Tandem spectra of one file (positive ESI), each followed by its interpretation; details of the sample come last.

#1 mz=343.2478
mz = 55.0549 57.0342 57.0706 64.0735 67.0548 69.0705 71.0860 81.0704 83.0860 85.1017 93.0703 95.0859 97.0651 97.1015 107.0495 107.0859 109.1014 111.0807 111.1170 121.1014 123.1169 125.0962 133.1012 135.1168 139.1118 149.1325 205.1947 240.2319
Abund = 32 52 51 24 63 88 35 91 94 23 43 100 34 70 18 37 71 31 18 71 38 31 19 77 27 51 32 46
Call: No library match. Formula: undetermined. By mass alone: 149.1325 C11H17+, 139.1118 C9H15O+, 135.1168 C10H15+, 133.1012 C10H13+, 125.0962 C8H13O+, 123.1169 C9H15+, 121.1014 C9H13+, 111.1170 C8H15+, 111.0807 C7H11O+, 109.1014 C8H13+, 107.0859 C8H11+, 107.0495 C7H7O+, 97.1015 C7H13+, 97.0651 C6H9O+, 95.0859 C7H11+, 93.0703 C7H9+, 85.1017 C6H13+, 83.0860 C6H11+, 81.0704 C6H9+, 71.0860 C5H11+. Observed at 291 s.

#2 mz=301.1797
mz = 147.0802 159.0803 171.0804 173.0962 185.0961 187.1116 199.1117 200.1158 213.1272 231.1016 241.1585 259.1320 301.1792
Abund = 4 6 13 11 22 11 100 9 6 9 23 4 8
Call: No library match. Formula: undetermined. By mass alone: 159.0803 C11H11O+. Observed at 291 s.

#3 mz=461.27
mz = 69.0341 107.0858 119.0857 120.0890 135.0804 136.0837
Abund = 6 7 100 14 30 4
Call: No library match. Formula: undetermined. By mass alone: 135.0804 C9H11O+, 119.0857 C9H11+, 107.0858 C8H11+, 69.0341 C4H5O+. Observed at 292 s.

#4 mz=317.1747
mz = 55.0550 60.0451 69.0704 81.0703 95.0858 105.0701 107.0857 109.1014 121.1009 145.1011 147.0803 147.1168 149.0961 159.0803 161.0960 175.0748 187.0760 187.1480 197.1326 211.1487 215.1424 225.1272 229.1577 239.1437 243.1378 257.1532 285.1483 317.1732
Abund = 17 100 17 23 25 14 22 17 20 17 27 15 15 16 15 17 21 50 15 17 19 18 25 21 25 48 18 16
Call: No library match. Formula: undetermined. By mass alone: 161.0960 C11H13O+, 159.0803 C11H11O+, 149.0961 C10H13O+, 147.1168 C11H15+, 147.0803 C10H11O+, 145.1011 C11H13+, 121.1009 C9H13+, 109.1014 C8H13+, 107.0857 C8H11+, 105.0701 C8H9+, 95.0858 C7H11+, 81.0703 C6H9+, 69.0704 C5H9+. Observed at 288 s.

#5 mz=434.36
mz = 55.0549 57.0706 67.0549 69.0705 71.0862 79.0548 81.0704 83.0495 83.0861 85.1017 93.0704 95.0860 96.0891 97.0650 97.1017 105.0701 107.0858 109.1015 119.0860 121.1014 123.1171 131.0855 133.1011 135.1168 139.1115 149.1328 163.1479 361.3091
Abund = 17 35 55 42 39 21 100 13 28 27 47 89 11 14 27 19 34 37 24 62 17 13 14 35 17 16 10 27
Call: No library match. Formula: undetermined. By mass alone: 163.1479 C12H19+, 149.1328 C11H17+, 135.1168 C10H15+, 133.1011 C10H13+, 131.0855 C10H11+, 123.1171 C9H15+, 121.1014 C9H13+, 119.0860 C9H11+, 109.1015 C8H13+, 107.0858 C8H11+, 105.0701 C8H9+, 97.1017 C7H13+, 97.0650 C6H9O+, 95.0860 C7H11+, 93.0704 C7H9+, 85.1017 C6H13+, 83.0861 C6H11+, 83.0495 C5H7O+, 81.0704 C6H9+, 79.0548 C6H7+, 69.0705 C5H9+. Observed at 295 s.

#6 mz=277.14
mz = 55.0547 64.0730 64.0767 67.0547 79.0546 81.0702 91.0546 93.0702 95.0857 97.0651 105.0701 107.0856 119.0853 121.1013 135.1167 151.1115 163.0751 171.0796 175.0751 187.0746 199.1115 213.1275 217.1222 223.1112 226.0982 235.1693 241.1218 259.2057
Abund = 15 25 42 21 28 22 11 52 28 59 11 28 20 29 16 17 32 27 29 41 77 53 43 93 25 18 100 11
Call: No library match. Formula: undetermined. By mass alone: 135.1167 C10H15+, 121.1013 C9H13+, 119.0853 C9H11+, 107.0856 C8H11+, 105.0701 C8H9+, 97.0651 C6H9O+, 95.0857 C7H11+, 93.0702 C7H9+, 91.0546 C7H7+, 81.0702 C6H9+, 79.0546 C6H7+, 67.0547 C5H7+, 55.0547 C4H7+. Observed at 290 s.

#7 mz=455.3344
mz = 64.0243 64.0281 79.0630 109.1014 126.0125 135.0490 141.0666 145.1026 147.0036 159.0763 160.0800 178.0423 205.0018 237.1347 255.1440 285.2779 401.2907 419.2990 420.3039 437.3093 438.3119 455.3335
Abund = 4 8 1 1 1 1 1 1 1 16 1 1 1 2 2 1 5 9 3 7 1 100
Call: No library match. Formula: undetermined. By mass alone: 159.0763 C6H11N2O3+, 109.1014 C8H13+. Observed at 295 s.

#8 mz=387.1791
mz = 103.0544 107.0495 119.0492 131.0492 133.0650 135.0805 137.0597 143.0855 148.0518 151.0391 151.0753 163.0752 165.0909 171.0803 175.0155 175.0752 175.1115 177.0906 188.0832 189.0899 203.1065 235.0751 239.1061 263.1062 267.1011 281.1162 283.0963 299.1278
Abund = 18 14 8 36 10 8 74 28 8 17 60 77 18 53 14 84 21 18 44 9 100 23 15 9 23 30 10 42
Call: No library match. Formula: undetermined. By mass alone: 171.0803 C12H11O+, 143.0855 C11H11+, 135.0805 C9H11O+, 107.0495 C7H7O+, 103.0544 C8H7+. Observed at 289 s.

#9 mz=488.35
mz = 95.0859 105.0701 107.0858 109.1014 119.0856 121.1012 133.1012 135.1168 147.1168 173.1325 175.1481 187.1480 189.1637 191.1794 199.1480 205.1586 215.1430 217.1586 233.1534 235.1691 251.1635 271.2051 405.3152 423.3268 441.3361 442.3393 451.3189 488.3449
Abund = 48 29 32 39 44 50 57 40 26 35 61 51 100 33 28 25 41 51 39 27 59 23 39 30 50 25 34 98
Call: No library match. Formula: undetermined. By mass alone: 173.1325 C13H17+, 147.1168 C11H15+, 135.1168 C10H15+, 133.1012 C10H13+, 121.1012 C9H13+, 119.0856 C9H11+, 109.1014 C8H13+, 107.0858 C8H11+, 105.0701 C8H9+, 95.0859 C7H11+. Observed at 294 s.

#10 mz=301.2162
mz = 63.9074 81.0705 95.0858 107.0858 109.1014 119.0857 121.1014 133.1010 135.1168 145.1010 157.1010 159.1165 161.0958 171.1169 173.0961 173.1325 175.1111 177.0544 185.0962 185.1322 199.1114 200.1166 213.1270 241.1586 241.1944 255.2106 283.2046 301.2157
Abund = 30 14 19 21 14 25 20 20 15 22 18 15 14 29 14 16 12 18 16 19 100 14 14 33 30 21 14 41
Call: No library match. Formula: undetermined. By mass alone: 173.1325 C13H17+, 171.1169 C13H15+, 157.1010 C12H13+, 145.1010 C11H13+, 135.1168 C10H15+, 133.1010 C10H13+, 121.1014 C9H13+, 119.0857 C9H11+, 109.1014 C8H13+, 107.0858 C8H11+, 95.0858 C7H11+, 81.0705 C6H9+. Observed at 284 s.

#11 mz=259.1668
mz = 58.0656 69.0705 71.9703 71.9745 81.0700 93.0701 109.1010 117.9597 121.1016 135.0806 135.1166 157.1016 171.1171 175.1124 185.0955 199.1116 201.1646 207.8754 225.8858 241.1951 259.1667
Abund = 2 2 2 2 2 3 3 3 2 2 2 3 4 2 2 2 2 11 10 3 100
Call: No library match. Formula: undetermined. By mass alone: 135.1166 C10H15+, 135.0806 C9H11O+, 121.1016 C9H13+, 109.1010 C8H13+, 93.0701 C7H9+, 81.0700 C6H9+, 69.0705 C5H9+, 58.0656 C3H8N+. Observed at 286 s.

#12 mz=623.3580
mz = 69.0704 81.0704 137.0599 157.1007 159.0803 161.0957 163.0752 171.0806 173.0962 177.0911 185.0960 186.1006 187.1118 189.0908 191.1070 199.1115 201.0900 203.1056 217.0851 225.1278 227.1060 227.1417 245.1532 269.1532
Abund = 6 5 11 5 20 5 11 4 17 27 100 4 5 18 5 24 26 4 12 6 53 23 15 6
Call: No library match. Formula: undetermined. By mass alone: 159.0803 C11H11O+, 137.0599 C8H9O2+, 81.0704 C6H9+, 69.0704 C5H9+. Observed at 286 s.

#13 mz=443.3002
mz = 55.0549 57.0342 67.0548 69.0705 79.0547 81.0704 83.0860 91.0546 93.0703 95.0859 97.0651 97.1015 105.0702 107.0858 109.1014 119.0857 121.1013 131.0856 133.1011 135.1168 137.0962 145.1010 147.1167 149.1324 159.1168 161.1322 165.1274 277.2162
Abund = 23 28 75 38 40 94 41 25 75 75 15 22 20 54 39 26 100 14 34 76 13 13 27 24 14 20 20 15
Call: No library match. Formula: undetermined. By mass alone: 165.1274 C11H17O+, 161.1322 C12H17+, 159.1168 C12H15+, 149.1324 C11H17+, 147.1167 C11H15+, 145.1010 C11H13+, 137.0962 C9H13O+, 135.1168 C10H15+, 133.1011 C10H13+, 131.0856 C10H11+, 121.1013 C9H13+, 119.0857 C9H11+, 109.1014 C8H13+, 107.0858 C8H11+, 105.0702 C8H9+, 97.1015 C7H13+, 97.0651 C6H9O+, 95.0859 C7H11+, 93.0703 C7H9+, 91.0546 C7H7+, 83.0860 C6H11+, 81.0704 C6H9+, 79.0547 C6H7+. Observed at 292 s.

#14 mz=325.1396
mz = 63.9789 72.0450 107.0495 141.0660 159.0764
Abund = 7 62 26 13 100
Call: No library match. Formula: undetermined. By mass alone: 159.0764 C6H11N2O3+, 141.0660 C6H9N2O2+, 107.0495 C7H7O+, 72.0450 C3H6NO+. Observed at 295 s.

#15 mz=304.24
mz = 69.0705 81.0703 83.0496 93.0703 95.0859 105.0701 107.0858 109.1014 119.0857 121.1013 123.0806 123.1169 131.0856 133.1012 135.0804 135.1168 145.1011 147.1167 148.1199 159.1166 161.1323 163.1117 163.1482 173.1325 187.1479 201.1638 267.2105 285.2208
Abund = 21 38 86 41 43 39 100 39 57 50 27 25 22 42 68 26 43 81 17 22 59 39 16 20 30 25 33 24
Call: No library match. Formula: undetermined. By mass alone: 173.1325 C13H17+, 163.1482 C12H19+, 163.1117 C11H15O+, 161.1323 C12H17+, 159.1166 C12H15+, 147.1167 C11H15+, 145.1011 C11H13+, 135.1168 C10H15+, 135.0804 C9H11O+, 133.1012 C10H13+, 131.0856 C10H11+, 123.1169 C9H15+, 123.0806 C8H11O+, 121.1013 C9H13+, 119.0857 C9H11+, 109.1014 C8H13+, 107.0858 C8H11+, 105.0701 C8H9+, 95.0859 C7H11+, 93.0703 C7H9+, 83.0496 C5H7O+, 81.0703 C6H9+, 69.0705 C5H9+. Observed at 293 s.

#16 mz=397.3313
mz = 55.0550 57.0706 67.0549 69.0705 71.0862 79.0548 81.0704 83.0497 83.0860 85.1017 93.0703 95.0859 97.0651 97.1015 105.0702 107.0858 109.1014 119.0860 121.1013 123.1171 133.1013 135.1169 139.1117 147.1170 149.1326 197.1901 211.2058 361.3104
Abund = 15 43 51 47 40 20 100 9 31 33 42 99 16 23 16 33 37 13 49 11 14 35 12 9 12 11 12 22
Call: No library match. Formula: undetermined. By mass alone: 149.1326 C11H17+, 147.1170 C11H15+, 139.1117 C9H15O+, 135.1169 C10H15+, 133.1013 C10H13+, 123.1171 C9H15+, 121.1013 C9H13+, 119.0860 C9H11+, 109.1014 C8H13+, 107.0858 C8H11+, 105.0702 C8H9+, 97.1015 C7H13+, 97.0651 C6H9O+, 95.0859 C7H11+, 93.0703 C7H9+, 85.1017 C6H13+, 83.0860 C6H11+, 83.0497 C5H7O+, 81.0704 C6H9+, 79.0548 C6H7+. Observed at 295 s.

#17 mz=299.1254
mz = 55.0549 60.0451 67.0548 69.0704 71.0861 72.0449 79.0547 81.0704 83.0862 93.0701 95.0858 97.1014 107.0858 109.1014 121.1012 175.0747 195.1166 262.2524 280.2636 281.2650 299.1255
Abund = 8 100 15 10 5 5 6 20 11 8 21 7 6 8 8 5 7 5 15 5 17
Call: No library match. Formula: undetermined. By mass alone: 121.1012 C9H13+, 109.1014 C8H13+, 107.0858 C8H11+, 97.1014 C7H13+, 95.0858 C7H11+, 93.0701 C7H9+, 83.0862 C6H11+, 81.0704 C6H9+, 79.0547 C6H7+, 71.0861 C5H11+, 69.0704 C5H9+, 67.0548 C5H7+. Observed at 289 s.

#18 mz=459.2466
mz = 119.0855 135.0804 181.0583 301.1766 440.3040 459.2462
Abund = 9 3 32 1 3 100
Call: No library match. Formula: undetermined. By mass alone: 135.0804 C9H11O+, 119.0855 C9H11+. Observed at 295 s.

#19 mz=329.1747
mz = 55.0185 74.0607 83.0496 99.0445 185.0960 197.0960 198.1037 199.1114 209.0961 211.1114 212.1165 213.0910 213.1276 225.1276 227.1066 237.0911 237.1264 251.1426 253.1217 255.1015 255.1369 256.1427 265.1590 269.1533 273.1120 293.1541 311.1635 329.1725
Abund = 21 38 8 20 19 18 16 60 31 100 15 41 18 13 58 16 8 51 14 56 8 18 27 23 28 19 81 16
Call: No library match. Formula: undetermined. By mass alone: 99.0445 C5H7O2+, 83.0496 C5H7O+, 74.0607 C3H8NO+. Observed at 285 s.

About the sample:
Source: Euphorbiaceae
Acquired on: Q-Exactive Plus
Preparation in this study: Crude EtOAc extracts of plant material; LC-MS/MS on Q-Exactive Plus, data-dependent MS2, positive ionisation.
Material: plant crude extract
Method: Q-Exactive Plus, ddMS2, positive mode
Extract: ethyl acetate
Setting: New Caledonia
Dataset: New Caledonian Euphorbiaceae part2
